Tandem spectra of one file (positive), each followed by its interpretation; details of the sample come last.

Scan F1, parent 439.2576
86.098 3
152.072 100 C8H10NO2+
153.074 8
154.087 7 C8H12NO2+
181.048 3
213.126 4
225.111 4
237.161 38 C13H21N2O2+
238.165 7
265.156 39 C14H21N2O3+
266.159 6
267.171 5 C14H23N2O3+
293.152 4
439.257 24
-> Ion formula probably C21H35N4O6+. This spectrum alone may not be enough to confirm it. Retention time: 174 s.

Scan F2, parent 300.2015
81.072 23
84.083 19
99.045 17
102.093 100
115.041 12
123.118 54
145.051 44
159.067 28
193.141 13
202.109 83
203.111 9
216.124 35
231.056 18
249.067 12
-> Reads as magnesium adduct ion (MgC12H31NO4Na+). Retention time: 180 s.

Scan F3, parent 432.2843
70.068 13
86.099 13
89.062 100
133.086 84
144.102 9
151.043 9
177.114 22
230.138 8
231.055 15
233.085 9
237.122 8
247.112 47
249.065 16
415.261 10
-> Ion formula probably C24H38N3O4+. Much of the strong signal is not assigned to this ion. Retention time: 180 s.

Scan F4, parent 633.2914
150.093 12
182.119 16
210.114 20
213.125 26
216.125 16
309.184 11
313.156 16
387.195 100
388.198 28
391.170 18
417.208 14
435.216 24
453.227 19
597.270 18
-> Losses from the precursor: 2 H2O to 597.270, C6H12O6 to 453.227, C12H20O10 to 309.184. Retention time: 182 s.

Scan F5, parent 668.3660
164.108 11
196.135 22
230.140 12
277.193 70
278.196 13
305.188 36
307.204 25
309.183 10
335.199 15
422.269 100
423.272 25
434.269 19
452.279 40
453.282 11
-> By mass alone: 164.108 C10H14NO+. Retention time: 183 s.

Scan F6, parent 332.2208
86.098 19
105.034 25 C7H5O+
106.040 3
114.092 4 C6H12NO+
128.107 5 C7H14NO+
132.105 2
137.062 4
149.061 100 C9H9O2+
150.064 9
163.077 3
173.129 44 C8H17N2O2+
174.132 4
-> C15H30N3O5+; most likely C15H29N3O5 as [M+H]+. No structure assigned. This scan alone may not settle the call. Retention time: 185 s.
Ranked candidates for C15H29N3O5 [M+H]+: Ser-Leu-Leu, CC(C)CC(NC(=O)C(CC(C)C)NC(=O)C(N)CO)C(=O)O, p=12%; Ser-Ile-Leu, CCC(C)C(NC(=O)C(N)CO)C(=O)NC(CC(C)C)C(=O)O, p=4%; Ser-Leu-Ile, CCC(C)C(NC(=O)C(CC(C)C)NC(=O)C(N)CO)C(=O)O, p=3%; Ser-Ile-Ile, CCC(C)C(NC(=O)C(NC(=O)C(N)CO)C(C)CC)C(=O)O, p=3%; none of these, p=78%

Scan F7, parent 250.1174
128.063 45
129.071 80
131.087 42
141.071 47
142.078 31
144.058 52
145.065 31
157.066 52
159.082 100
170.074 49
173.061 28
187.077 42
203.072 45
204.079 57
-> Ion formula probably C14H17O4+. The selected precursor is its M+1 isotope peak. Retention time: 188 s.

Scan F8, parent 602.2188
167.072 4
169.134 5 C9H17N2O+
197.130 14
213.124 16
219.103 3
233.120 3
249.114 100
250.118 13
251.123 4
296.199 14
357.185 7
395.267 4
495.159 4
521.191 3
-> Ion formula probably C29H33N5NaO8+. Another ion of the same compound would help confirm this. Retention time: 189 s.

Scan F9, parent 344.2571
86.098 100
87.101 7
105.035 58
106.038 9
128.109 6
140.048 6
163.077 58 C10H11O2+
164.080 6
181.051 37 C9H9O4+
199.182 51 C11H23N2O+
200.182 6
229.157 7 C11H21N2O3+
231.173 12
342.195 5
-> C17H34N3O4+; most likely C17H33N3O4 as [M+H]+. No structure assigned. This scan alone may not settle the call. Retention time: 190 s.
Ranked candidates for C17H33N3O4 [M+H]+: Leu-Leu-Val, CC(C)CC(N)C(=O)NC(CC(C)C)C(=O)NC(C(=O)O)C(C)C, p=5%; Ile-Leu-Val, CCC(C)C(N)C(=O)NC(CC(C)C)C(=O)NC(C(=O)O)C(C)C, p=3%; Leu-Ile-Val, CCC(C)C(NC(=O)C(N)CC(C)C)C(=O)NC(C(=O)O)C(C)C, p=3%; none of these, p=89%

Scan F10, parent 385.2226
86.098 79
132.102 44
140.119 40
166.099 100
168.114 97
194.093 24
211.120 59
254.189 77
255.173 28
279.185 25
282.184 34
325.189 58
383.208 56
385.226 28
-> By mass alone: 86.098 C5H12N+. Possible markers: 86.098 (leucine or isoleucine immonium). Candidate ion formulas, none certain: C21H29N4O3+, score 0.11. Retention time: 192 s.

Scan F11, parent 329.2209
105.035 26 C7H5O+
109.066 8 C7H9O+
109.102 7 C8H13+
137.096 7 C9H13O+
149.061 100 C9H9O2+
155.108 33 C9H15O2+
158.094 7 C6H12N3O2+
175.120 20
181.049 7 C9H9O4+
211.076 16
237.092 35
241.087 16
327.219 9
329.218 18 C15H29N4O4+ precursor
-> Ion formula probably C15H29N4O4+. This scan alone may not settle the call. Retention time: 196 s.

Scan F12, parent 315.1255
105.035 37 C7H5O+
106.038 2
130.067 3
132.082 9
144.083 6
149.061 100 C9H9O2+
150.064 9
151.041 7
158.118 4
159.093 19
170.061 4
-> [M+H]+ of C18H18O5; probably Diethylene glycol dibenzoate, O=C(OCCOCCOC(=O)c1ccccc1)c1ccccc1 or a near isomer. Retention time: 198 s.
Ranked candidates for C18H18O5 [M+H]+: Diethylene glycol dibenzoate, O=C(OCCOCCOC(=O)c1ccccc1)c1ccccc1, p=47%; none of these, p=53%

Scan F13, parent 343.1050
84.083 4
86.098 6
95.050 3
105.035 32 C7H5O+
130.124 6
137.061 4
140.048 9
153.058 8
155.072 3
163.077 35 C10H11O2+
164.080 3
181.051 100 C9H9O4+
182.053 9
341.195 4
-> [M+H-H2O]+ of C15H20O10; a weak lead is COc1cc(C(=O)OCC2OC(O)C(O)C(O)C2O)cc(OC)c1O or something close to it. Retention time: 199 s.
Ranked candidates for C15H20O10 [M+H-H2O]+: COc1cc(C(=O)OCC2OC(O)C(O)C(O)C2O)cc(OC)c1O, p=30%; Benzoic acid + 1O, 2MeO, O-Hex, COc1cc(C(=O)OC2OC(CO)C(O)C(O)C2O)cc(OC)c1O, p=8%; COc1cc(C(=O)OC2C(O)OC(CO)C(O)C2O)cc(OC)c1O, p=5%; COc1cc(C(=O)OC2C(O)C(O)OC(CO)C2O)cc(OC)c1O (in silico), p=4%; none of these, p=53%

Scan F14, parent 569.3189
116.072 7
146.065 4
213.125 92
214.127 7
217.103 8 C17H13+
245.098 14
249.114 49 C14H17O4+
250.117 9
267.159 9
307.154 6
323.150 6
323.199 11
338.176 4
569.321 100 C24H50NaO13+ precursor
-> [M+Na]+ of C24H50O13; best candidate, uncertain: dodecaethylene glycol, OCCOCCOCCOCCOCCOCCOCCOCCOCCOCCOCCOCCO. Another ion of the same compound would help confirm this. Retention time: 200 s.

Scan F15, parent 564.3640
89.061 14
133.087 18 C6H13O3+
177.115 13
181.052 13
249.115 100
250.120 13
267.158 43 C15H23O4+
301.152 15
318.187 12
321.133 15
323.151 26
323.200 12
337.107 17
338.174 25
-> Composition C24H54NO13+; not identified further. This scan alone may not settle the call. Retention time: 200 s.

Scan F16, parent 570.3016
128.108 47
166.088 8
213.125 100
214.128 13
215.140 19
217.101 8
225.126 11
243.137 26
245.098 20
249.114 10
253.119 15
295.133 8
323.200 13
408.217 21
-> By mass alone: 128.108 C7H14NO+. Retention time: 202 s.

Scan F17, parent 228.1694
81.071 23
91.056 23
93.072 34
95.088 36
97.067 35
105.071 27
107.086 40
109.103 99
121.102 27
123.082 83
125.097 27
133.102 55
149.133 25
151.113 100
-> C13H23O3+; most likely C13H22O3 as [M+H]+. No structure assigned. The selected precursor is its M+1 isotope peak. Retention time: 204 s.

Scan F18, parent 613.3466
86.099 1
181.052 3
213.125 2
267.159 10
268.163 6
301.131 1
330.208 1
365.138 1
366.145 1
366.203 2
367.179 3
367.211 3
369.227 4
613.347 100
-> Ion formula probably C26H54NaO14+. Another ion of the same compound would help confirm this. Retention time: 204 s.

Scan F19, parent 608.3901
89.061 11
133.088 18 C6H13O3+ (*CCOCCOCCO)
177.114 8 C8H17O4+ (*CCOCCOCCOCCO)
213.125 14
230.141 10
267.159 100 C15H23O4+
268.162 12
277.193 9 C21H25+
293.164 13
305.191 8 C22H25O+
307.203 10
325.215 11 C22H29O2+
335.202 8
365.142 14
-> [M+NH4]+ of C26H54O14, probably HO-PEG13-OH, OCCOCCOCCOCCOCCOCCOCCOCCOCCOCCOCCOCCOCCO. This scan alone may not settle the call. Retention time: 205 s.
Ranked candidates for C26H54O14 [M+NH4]+: HO-PEG13-OH, OCCOCCOCCOCCOCCOCCOCCOCCOCCOCCOCCOCCOCCO, p=79%; none of these, p=21%

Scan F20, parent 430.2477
81.072 5
84.082 3
99.047 5
102.093 7 C5H12NO+
115.040 13 C5H7O3+ (*C(=O)CCC(=O)OC)
123.118 18 C9H15+
124.122 2
159.067 34
160.071 2
176.093 4
216.125 100 C10H18NO4+
217.128 11
242.139 6 C12H20NO4+
430.248 9 C21H36NO8+ precursor
-> [M+H]+ of C21H35NO8, probably COC(=O)CCC(=O)OCCN1C(C)(C)CC(OC(=O)CCC(=O)OC)CC1(C)C. Likely class: Carboxylic acids and derivatives. Retention time: 206 s.
Ranked candidates for C21H35NO8 [M+H]+: COC(=O)CCC(=O)OCCN1C(C)(C)CC(OC(=O)CCC(=O)OC)CC1(C)C, p=78%; none of these, p=22%

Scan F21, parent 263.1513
79.057 13
81.072 12
83.087 33
97.103 68 C7H13+
107.087 36 C8H11+
123.081 10 C8H11O+
125.097 100 C8H13O+
135.083 13
151.115 13
153.093 11 C9H13O2+
171.104 29
189.114 38
227.129 21 C12H19O4+
245.141 14
-> Probably MG 9:1;O2, C12H22O6, as [M+H]+. Retention time: 206 s.

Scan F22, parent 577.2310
86.100 2
151.039 2 C8H7O3+
167.072 5
261.112 2
263.130 2 C15H19O4+
265.144 10 C15H21O4+
267.158 4
291.121 2
307.155 5 C17H23O5+
337.108 15
338.113 2
365.140 6
445.190 2 C24H29O8+
577.231 100 C27H38NaO12+ precursor
-> C27H38NaO12+; most likely C27H38O12 as [M+Na]+. No structure assigned. Another ion of the same compound would help confirm this. Retention time: 210 s.

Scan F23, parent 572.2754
116.072 9
151.040 21 C8H7O3+
163.077 14
167.072 100 C9H11O3+
168.075 9
193.087 16 C11H13O3+
213.125 95
214.129 12
245.098 17 C18H13O+
337.108 16
355.158 12 C14H27O10+
365.138 8
387.187 8 C15H31O11+
405.194 11
-> [M+NH4]+ of C27H38O12; a weak lead is Ssioriside, COc1cc(CC(CO)C(COC2OCC(O)C(O)C2O)Cc2cc(OC)c(O)c(OC)c2)cc(OC)c1O or something close to it. This scan alone may not settle the call. Retention time: 210 s.
Ranked candidates for C27H38O12 [M+NH4]+: Ssioriside, COc1cc(CC(CO)C(COC2OCC(O)C(O)C2O)Cc2cc(OC)c(O)c(OC)c2)cc(OC)c1O, p=30%; none of these, p=70%

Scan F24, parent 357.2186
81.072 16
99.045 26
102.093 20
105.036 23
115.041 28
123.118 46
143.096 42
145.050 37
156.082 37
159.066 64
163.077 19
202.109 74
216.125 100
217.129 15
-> By mass alone: 123.118 C9H15+, 102.093 C5H12NO+, 99.045 C5H7O2+. Retention time: 211 s.

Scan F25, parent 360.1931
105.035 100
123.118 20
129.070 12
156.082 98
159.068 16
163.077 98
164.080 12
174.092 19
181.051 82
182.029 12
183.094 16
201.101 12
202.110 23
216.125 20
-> By mass alone: 156.082 C11H10N+, 123.118 C9H15+. Retention time: 212 s.

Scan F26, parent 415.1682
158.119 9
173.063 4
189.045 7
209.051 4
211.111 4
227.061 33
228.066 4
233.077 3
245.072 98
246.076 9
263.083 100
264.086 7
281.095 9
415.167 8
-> By mass alone: 158.119 C8H16NO2+. Candidate ion formulas, none certain: C22H27N2O4S+, score 0.45. Retention time: 214 s.

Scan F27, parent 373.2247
107.086 10 C8H11+
109.066 12 C7H9O+
109.103 70 C8H13+
123.083 11
133.101 29 C10H13+
135.118 100 C10H15+
137.097 32 C9H13O+
149.061 22 C9H9O2+
151.114 19
151.151 20
175.150 41
193.160 69 C13H21O+
194.119 45
211.172 65
-> C19H33O7+; most likely C19H32O7 as [M+H]+. No structure assigned. Likely class: Fatty Acyls. Retention time: 215 s.
Ranked candidates for C19H32O7 [M+H]+: CC1=CC(=O)CC(C)(C)C1CCC(C)OC1OC(CO)C(O)C(O)C1O, p=12%; none of these, p=88%

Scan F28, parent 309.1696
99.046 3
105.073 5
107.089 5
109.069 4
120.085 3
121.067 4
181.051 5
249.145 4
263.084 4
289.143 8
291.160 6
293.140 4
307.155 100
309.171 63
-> Candidate ion formulas, none certain: C17H25O5+, score 0.87. If right, neutral C17H24O5, [M+H]+. Under C17H25O5+: fragment formulas: 291.160 C17H23O4+, 181.051 C9H9O4+. Retention time: 216 s.

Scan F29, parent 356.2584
86.098 19
98.098 100 C6H12N+
99.101 6
100.113 6 C6H14N+
105.036 5
127.123 4 C7H15N2+
128.108 6 C7H14NO+
130.089 4
155.119 19 C8H15N2O+
183.188 52
211.183 27 C12H23N2O+
239.177 4 C13H23N2O2+
243.173 6
354.201 5
-> Ion formula probably C18H34N3O4+. Retention time: 217 s.

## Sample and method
Source: Homo sapiens
Instrument: maXis
Study design: Untargeted metabolomics of late preterm infants sampled at three body sites: skin, oral cavity and stool. The design compares the metabolite profiles of the body sites, with solvent and swab blanks and standard mixes as controls.
Preparation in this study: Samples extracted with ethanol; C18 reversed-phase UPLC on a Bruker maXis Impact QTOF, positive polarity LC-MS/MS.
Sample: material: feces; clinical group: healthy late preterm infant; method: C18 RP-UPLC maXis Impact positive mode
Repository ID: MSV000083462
